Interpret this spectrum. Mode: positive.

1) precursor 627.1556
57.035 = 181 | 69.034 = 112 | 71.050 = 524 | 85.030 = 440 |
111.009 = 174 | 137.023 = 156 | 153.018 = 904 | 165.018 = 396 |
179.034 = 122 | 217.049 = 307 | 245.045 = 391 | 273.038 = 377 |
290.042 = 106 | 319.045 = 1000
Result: Tentatively CC1OC(Oc2c(-c3cc(O)c(O)c(O)c3)oc3cc(O)cc(O)c3c2=O)C(O)C(OC2OC(CO)C(O)C(O)C2O)C1O or a related isomer (C27H30O17, [M+H]+).
Peak assignments: 69.034: C4H5O+ | 137.023: C7H5O3+ | 153.018: C7H5O4+ | 165.018: C8H5O4+ | 179.034: C9H7O4+ | 217.049: C12H9O4+ | 245.045: C13H9O5+ | 290.042: C14H10O7+• | 319.045: C15H11O8+

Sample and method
Source: Ginkgo biloba
Acquired on: 6520B Q-TOF LC/MS
Run type: standard
Title: MS/MS spectra of 48 purified compounds from Ginkgo Biloba
MassIVE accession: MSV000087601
